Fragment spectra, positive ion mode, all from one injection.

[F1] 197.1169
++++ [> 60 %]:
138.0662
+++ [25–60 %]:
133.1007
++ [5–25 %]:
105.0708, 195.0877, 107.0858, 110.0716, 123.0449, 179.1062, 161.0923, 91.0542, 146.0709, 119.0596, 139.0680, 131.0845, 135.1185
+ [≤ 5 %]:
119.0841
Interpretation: Best ion formula, uncertain: C11H17O3+. The call may need more than this one scan. Eluted at 3.7 min.

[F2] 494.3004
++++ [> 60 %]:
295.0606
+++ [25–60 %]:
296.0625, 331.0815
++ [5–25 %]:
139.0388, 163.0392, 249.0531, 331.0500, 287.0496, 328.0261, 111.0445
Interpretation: Low-mass fragments fit 139.0388 C7H7O3+, 111.0445 C6H7O2+. Eluted at 4.5 min.

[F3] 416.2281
++++ [> 60 %]:
216.1242, 202.1074 [C9H16NO4+]
+++ [25–60 %]:
123.1167 [C9H15+], 159.0651 [C7H11O4+], 177.0553 [C10H9O3+]
++ [5–25 %]:
145.0499 [C6H9O4+], 416.2311 [C20H34NO8+ (precursor)], 205.0506, 250.1064, 203.1091, 139.0393 [C7H7O3+], 217.1286, 163.0362, 115.0381 [C5H7O3+], 99.0440 [C5H7O2+], 124.1206, 242.1370
+ [≤ 5 %]:
102.0909 [C5H12NO+], 81.0700 [C6H9+], 147.0425, 228.1241, 160.0661
Interpretation: C20H34NO8+; most likely C20H33NO8 as [M+H]+. No structure assigned. Estimated probability 0.95. Eluted at 3.4 min.
Candidates for C20H33NO8 [M+H]+, with the chance of each: COC(=O)CCC(=O)OCCN1C(C)(C)CC(OC(=O)CCC(=O)O)CC1(C)C (in silico): 17% | something else: 83%

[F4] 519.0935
++++ [> 60 %]:
295.0596 [C17H11O5+]
++ [5–25 %]:
321.0389, 139.0374, 296.0639, 163.0372, 135.0449 [C8H7O2+], 294.0501, 322.0416, 111.0443 [C6H7O2+]
+ [≤ 5 %]:
297.0621, 239.0692, 323.0490, 339.0487, 181.0472, 107.0500, 267.0738
Interpretation: C27H19O11+; most likely C27H18O11 as [M+H]+. No structure assigned. Estimated probability 0.82. Eluted at 4.6 min.
Candidates, with the chance of each: globoidnan B, O=C(OC(Cc1ccc(O)c(O)c1)C(=O)O)c1cc2cc(O)c(O)cc2c(-c2ccc(O)c(O)c2)c1C(=O)O as [M+H-H2O]+: 19% | O=C(OC(Cc1ccc(O)c(O)c1)C(=O)O)c1cc2cc(O)c(O)cc2c2oc(=O)c3cc(O)ccc3c12 as [M+H]+ (in silico): 7% | something else: 74%

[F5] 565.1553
++++ [> 60 %]:
409.0918, 379.0806, 427.1015 [C22H19O9+], 391.0813
+++ [25–60 %]:
325.0706 [C18H13O6+], 511.1224 [C26H23O11+ loss of 3 H2O], 337.0710 [C19H13O6+], 349.0706, 529.1333 [C26H25O12+ loss of 2 H2O], 355.0811 [C19H15O7+], 493.1125 [C26H21O10+ loss of H8O4]
++ [5–25 %]:
410.0954, 397.0916 [C21H17O8+], 481.1115 [C25H21O10+ loss of CH8O4], 433.0927 [C24H17O8+], 295.0601 [C17H11O5+], 380.0840, 451.1020 [C24H19O9+], 428.1035, 469.1119 [C24H21O10+ loss of C2H8O4], 445.1044, 421.0905 [C23H17O8+]
Interpretation: Composition C26H29O14+; not identified further. Estimated probability 1.00. Eluted at 3.5 min.

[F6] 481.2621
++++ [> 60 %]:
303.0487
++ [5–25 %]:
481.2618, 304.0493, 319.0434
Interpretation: Composition C20H42NaO11+; not identified further. This ion alone may not settle the call. Much of the strong signal is not assigned to this ion. Eluted at 3.6 min.

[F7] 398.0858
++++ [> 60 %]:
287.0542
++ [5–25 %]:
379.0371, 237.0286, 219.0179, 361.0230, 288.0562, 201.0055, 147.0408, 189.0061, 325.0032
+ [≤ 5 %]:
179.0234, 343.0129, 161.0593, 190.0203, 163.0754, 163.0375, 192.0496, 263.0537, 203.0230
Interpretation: Unassigned. Eluted at 3.9 min.

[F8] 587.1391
++++ [> 60 %]:
587.1386 [C26H28NaO14+ (precursor)], 569.1265 [C26H26NaO13+ loss of H2O]
++ [5–25 %]:
570.1289, 467.0912, 497.1068, 551.1171, 479.0971, 558.0106, 527.1123, 533.1053, 139.0381 [C7H7O3+], 552.1153, 491.0948, 509.0978, 163.0378, 449.0827 [C22H18NaO9+], 498.1120, 377.0635 [C19H14NaO7+], 468.0945, 409.0892 [C20H18NaO8+], 459.0639, 437.0714 [C19H17O12+]
Interpretation: Likely Schaftoside, O=c1cc(-c2ccc(O)cc2)oc2c(C3OCC(O)C(O)C3O)c(O)c(C3OC(CO)C(O)C(O)C3O)c(O)c12 or a close isomer (C26H28O14, [M+Na]+). Estimated probability 0.73. Eluted at 3.5 min.
Candidates for C26H28O14 [M+Na]+, with the chance of each: Schaftoside, O=c1cc(-c2ccc(O)cc2)oc2c(C3OCC(O)C(O)C3O)c(O)c(C3OC(CO)C(O)C(O)C3O)c(O)c12: 37% | Isoschaftoside, O=c1cc(-c2ccc(O)cc2)oc2c(C3OC(CO)C(O)C(O)C3O)c(O)c(C3OCC(O)C(O)C3O)c(O)c12: 15% | Apigenin 6-C-glucoside 8-C-arabinoside, O=c1cc(-c2ccc(O)cc2)oc2c(C3OC(CO)C(O)C3O)c(O)c(C3OC(CO)C(O)C(O)C3O)c(O)c12: 11% | COc1ccc(-c2cc(=O)c3c(O)c(C4OCC(O)C(O)C4O)c(O)c(C4OCC(O)C(O)C4O)c3o2)cc1O: 5% | O=c1cc(-c2ccc(O)cc2)oc2c(C3OC(CO)C(O)C(O)C3O)c(O)c(C3OC(CO)C(O)C3O)c(O)c12: 3% | something else: 29%

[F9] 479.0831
++++ [> 60 %]:
303.0493 [C15H11O7+]
++ [5–25 %]:
304.0541, 319.0444 [C15H11O8+], 133.0859
+ [≤ 5 %]:
139.0384, 89.0603
Interpretation: [M+H]+ of C21H18O13; a weak lead is Quercetin-3-O-glucuronide, O=C(O)C1OC(Oc2c(-c3ccc(O)c(O)c3)oc3cc(O)cc(O)c3c2=O)C(O)C(O)C1O or something close to it. Likely class: Flavonoids. Estimated probability 0.54. Eluted at 3.6 min.

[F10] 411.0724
++++ [> 60 %]:
213.0178
+++ [25–60 %]:
139.0383 [C7H7O3+], 231.0279 [C12H7O5+]
++ [5–25 %]:
135.0429, 214.0221, 163.0397 [C9H7O3+], 111.0432 [C6H7O2+], 185.0224
+ [≤ 5 %]:
232.0301, 140.0419, 181.0499, 119.0500, 107.0506
Interpretation: Best ion formula, uncertain: C21H15O9+. Estimated probability 0.59. Eluted at 4.0 min.

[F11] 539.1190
++++ [> 60 %]:
269.0804 [C16H13O4+], 295.0596 [C17H11O5+]
+++ [25–60 %]:
251.0700 [C16H11O3+], 313.0714 [C17H13O6+]
++ [5–25 %]:
223.0746 [C15H11O2+], 296.0629, 139.0376, 181.0493 [C9H9O4+], 270.0849, 241.0851 [C15H13O3+], 163.0402, 279.0659 [C17H11O4+], 135.0439 [C8H7O2+], 297.0730, 341.0690, 314.0765, 277.0472, 252.0730, 233.0591 [C16H9O2+], 249.0564, 160.0511
+ [≤ 5 %]:
161.0606 [C10H9O2+]
Interpretation: [M+H]+ of C27H22O12; a weak lead is O=C(O)C=Cc1ccc(O)c2c1C(C(=O)OC(Cc1ccc(O)c(O)c1)C(=O)O)C(c1ccc(O)c(O)c1)O2 or something close to it. Estimated probability 0.54. Eluted at 3.7 min.
Candidates for C27H22O12 [M+H]+, with the chance of each: O=C(OC(Cc1ccc(O)c(O)c1)C(=O)O)C1=Cc2cc(O)c(O)cc2C(c2ccc(O)c(O)c2)C1C(=O)O: 8% | O=C(O)C=Cc1ccc(O)c2c1C(C(=O)OC(Cc1ccc(O)c(O)c1)C(=O)O)C(c1ccc(O)c(O)c1)O2: 6% | Lithospermic acid, O=C(C=Cc1ccc(O)c2c1C(C(=O)O)C(c1ccc(O)c(O)c1)O2)OC(Cc1ccc(O)c(O)c1)C(=O)O: 4% | something else: 82%

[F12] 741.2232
++++ [> 60 %]:
287.0551 [C15H11O6+]
++ [5–25 %]:
288.0577, 561.1039
+ [≤ 5 %]:
117.0543, 129.0533, 163.0613, 289.0576, 295.0609, 145.0490
Interpretation: [M+H]+ of C33H40O19; a weak lead is CC1OC(Oc2c(-c3ccc(O)cc3)oc3cc(OC4OC(CO)C(O)C(O)C4OC4OC(C)C(O)C(O)C4O)cc(O)c3c2=O)C(O)C(O)C1O or something close to it. Estimated probability 0.52. Eluted at 3.9 min.
Candidates for C33H40O19 [M+H]+, with the chance of each: Kaempferol-3-Glucoside-2''-Rhamnoside-7-Rhamnoside, CC1OC(Oc2cc(O)c3c(=O)c(OC4OC(CO)C(O)C(O)C4OC4OC(C)C(O)C(O)C4O)c(-c4ccc(O)cc4)oc3c2)C(O)C(O)C1O: 16% | CC1OC(Oc2cc(O)c3c(=O)c(OC4OC(C)C(O)C(O)C4OC4OC(CO)C(O)C(O)C4O)c(-c4ccc(O)cc4)oc3c2)C(O)C(O)C1O: 10% | CC1OC(Oc2c(-c3ccc(O)cc3)oc3cc(OC4OC(CO)C(O)C(O)C4OC4OC(C)C(O)C(O)C4O)cc(O)c3c2=O)C(O)C(O)C1O: 9% | CC1OC(Oc2cc(O)c3c(=O)c(OC4OC(C)C(OC5OC(CO)C(O)C(O)C5O)C(O)C4O)c(-c4ccc(O)cc4)oc3c2)C(O)C(O)C1O: 8% | something else: 57%

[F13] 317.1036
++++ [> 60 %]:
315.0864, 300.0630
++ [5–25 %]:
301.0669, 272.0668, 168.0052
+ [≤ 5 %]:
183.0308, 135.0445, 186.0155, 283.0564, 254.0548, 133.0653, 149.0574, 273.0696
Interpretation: C17H17O6+; most likely C17H16O6 as [M+H]+. No structure assigned. Eluted at 5.5 min.

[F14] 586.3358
++++ [> 60 %]:
326.3059 [C20H40NO2+]
++ [5–25 %]:
327.3090, 308.2948 [C20H38NO+]
+ [≤ 5 %]:
328.3102, 266.2824, 309.2993
Interpretation: Tentatively the lipid PI-Cer 20:0;O2 (C26H52NO11P, [M+H]+). Estimated probability 0.92. Eluted at 6.4 min.

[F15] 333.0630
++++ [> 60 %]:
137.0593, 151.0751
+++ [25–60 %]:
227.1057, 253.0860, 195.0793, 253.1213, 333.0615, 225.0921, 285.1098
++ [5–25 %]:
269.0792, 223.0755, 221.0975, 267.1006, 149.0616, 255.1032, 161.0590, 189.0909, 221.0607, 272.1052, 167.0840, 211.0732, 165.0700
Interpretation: Composition C12H14N4NaO4S+; not identified further. This ion alone may not settle the call. Eluted at 4.4 min.

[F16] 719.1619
++++ [> 60 %]:
295.0598 [C17H11O5+], 163.0390 [C9H7O3+]
++ [5–25 %]:
181.0491 [C9H9O4+], 296.0625, 139.0390 [C7H7O3+], 135.0434 [C8H7O2+], 164.0415, 297.0728
+ [≤ 5 %]:
269.0802 [C16H13O4+], 325.0725, 323.0542, 343.0817, 140.0431, 182.0549
Interpretation: Best ion formula, uncertain: C36H31O16+. Estimated probability 0.70. Eluted at 4.0 min.
Candidates for C36H30O16 [M+H]+, with the chance of each: Rabdosiin, O=C(OC(Cc1ccc(O)c(O)c1)C(=O)O)C1=Cc2cc(O)c(O)cc2C(c2ccc(O)c(O)c2)C1C(=O)OC(Cc1ccc(O)c(O)c1)C(=O)O: 17% | Salvianolic acid B, O=C(C=Cc1ccc(O)c2c1C(C(=O)OC(Cc1ccc(O)c(O)c1)C(=O)O)C(c1ccc(O)c(O)c1)O2)OC(Cc1ccc(O)c(O)c1)C(=O)O: 4% | O=C(OC(Cc1ccc(O)c(O)c1)C(=O)O)C1=Cc2ccc(O)c(O)c2C(c2ccc(O)c(O)c2)C1C(=O)OC(Cc1ccc(O)c(O)c1)C(=O)O: 3% | something else: 76%

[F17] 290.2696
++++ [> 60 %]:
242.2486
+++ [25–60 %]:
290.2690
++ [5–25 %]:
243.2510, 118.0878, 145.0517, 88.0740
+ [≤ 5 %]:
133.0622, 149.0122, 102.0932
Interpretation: Formula candidates: C16H36NO3+ 0.55. Eluted at 5.8 min.

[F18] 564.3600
++++ [> 60 %]:
133.0861 [C6H13O3+], 177.0543 [C10H9O3+], 207.0647 [C11H11O4+]
+++ [25–60 %]:
89.0594 [C4H9O2+], 177.1122 [C8H17O4+], 547.3337 [C24H51O13+ loss of NH3]
++ [5–25 %]:
163.0382 [C9H7O3+], 134.0906, 279.0882, 287.0545, 145.0292 [C9H5O2+], 175.0400, 175.0736
Interpretation: Tentatively dodecaethylene glycol, OCCOCCOCCOCCOCCOCCOCCOCCOCCOCCOCCOCCO (C24H50O13, [M+NH4]+). Estimated probability 0.70. Eluted at 3.8 min.
Candidates for C24H50O13 [M+NH4]+, with the chance of each: dodecaethylene glycol, OCCOCCOCCOCCOCCOCCOCCOCCOCCOCCOCCOCCO: 70% | something else: 30%

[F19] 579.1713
++++ [> 60 %]:
271.0599 [C15H11O5+]
++ [5–25 %]:
272.0636, 433.1126 [C21H21O10+]
+ [≤ 5 %]:
434.1170, 273.0667
Interpretation: [M+H]+ of C27H30O14; a weak lead is Isorhoifolin, CC1OC(OCC2OC(Oc3cc(O)c4c(=O)cc(-c5ccc(O)cc5)oc4c3)C(O)C(O)C2O)C(O)C(O)C1O or something close to it. Estimated probability 0.68. Eluted at 4.0 min.
Candidates for C27H30O14 [M+H]+, with the chance of each: Isorhoifolin, CC1OC(OCC2OC(Oc3cc(O)c4c(=O)cc(-c5ccc(O)cc5)oc4c3)C(O)C(O)C2O)C(O)C(O)C1O: 68% | something else: 32%

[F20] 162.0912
++++ [> 60 %]:
144.0806 [C10H10N+ loss of H2O], 143.0728 [C10H9N+•]
+++ [25–60 %]:
115.0539 [C9H7+ loss of CH5NO]
++ [5–25 %]:
117.0695 [C9H9+ loss of CH3NO], 155.0603, 130.0653 [C9H8N+ indolylmethyl (quinolinium)], 128.0575, 142.0654, 116.0608, 135.0452
+ [≤ 5 %]:
145.0811, 89.0400, 91.0564
Interpretation: [M+H]+ of C10H11NO, probably Indole-3-ethanol, OCCc1c[nH]c2ccccc12. Estimated probability 0.76. Eluted at 3.9 min.
Candidates for C10H11NO [M+H]+, with the chance of each: Indole-3-ethanol, OCCc1c[nH]c2ccccc12: 76% | something else: 24%

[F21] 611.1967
++++ [> 60 %]:
303.0862 [C16H15O6+]
++ [5–25 %]:
304.0897, 213.0177, 153.0182 [C7H5O4+], 301.0708 [C16H13O6+], 177.0545 [C10H9O3+], 181.0490 [C9H9O4+], 263.0553 [C13H11O6+]
+ [≤ 5 %]:
139.0390 [C7H7O3+], 195.0291 [C9H7O5+], 129.0544 [C6H9O3+], 85.0286 [C4H5O2+], 411.0702, 231.0288, 219.0282, 302.0738, 305.0915, 135.0443, 345.0961, 179.0335
Interpretation: [M+H]+ of C28H34O15; a weak lead is Hesperidin, COc1ccc(C2CC(=O)c3c(O)cc(OC4OC(COC5OC(C)C(O)C(O)C5O)C(O)C(O)C4O)cc3O2)cc1O or something close to it. Estimated probability 0.51. Eluted at 4.1 min.
Candidates for C28H34O15 [M+H]+, with the chance of each: Hesperidin, COc1ccc(C2CC(=O)c3c(O)cc(OC4OC(COC5OC(C)C(O)C(O)C5O)C(O)C(O)C4O)cc3O2)cc1O: 51% | Neohesperidin, COc1ccc(C2CC(=O)c3c(O)cc(OC4OC(CO)C(O)C(O)C4OC4OC(C)C(O)C(O)C4O)cc3O2)cc1O: 15% | something else: 34%

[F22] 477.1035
++++ [> 60 %]:
301.0701 [C16H13O6+]
++ [5–25 %]:
302.0758, 286.0477 [C15H10O6+•], 173.0004, 287.0514, 177.0549 [C10H9O3+]
+ [≤ 5 %]:
163.0394 [C9H7O3+], 379.0322
Interpretation: [M+H]+ of C22H20O12; a weak lead is Chrysoeriol glucuronide, COc1cc(-c2cc(=O)c3c(O)cc(OC4OC(C(=O)O)C(O)C(O)C4O)cc3o2)ccc1O or something close to it. Estimated probability 0.52. Eluted at 4.2 min.
Candidates for C22H20O12 [M+H]+, with the chance of each: Chrysoeriol glucuronide, COc1cc(-c2cc(=O)c3c(O)cc(OC4OC(C(=O)O)C(O)C(O)C4O)cc3o2)ccc1O: 26% | Diosmetin 7-glucuronide, COc1ccc(-c2cc(=O)c3c(O)cc(OC4OC(C(=O)O)C(O)C(O)C4O)cc3o2)cc1O: 17% | something else: 57%

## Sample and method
Source given for the study: food metagenome
Mass spectrometer: maXis
Study design: Untargeted LC-MS/MS metabolomics of non-fermented liquid foods and beverages such as sauces, juices, milks and sodas, from the Global FoodOmics project. Samples are ethanol extracts of diverse food items, with blanks and a standard mix as controls.
Extract: ethanol
Method: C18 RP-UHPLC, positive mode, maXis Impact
Material: beverage_nondairy_fermented_tea_flavored
Dataset: GFOP - Food - Plate8 normalLQ
MassIVE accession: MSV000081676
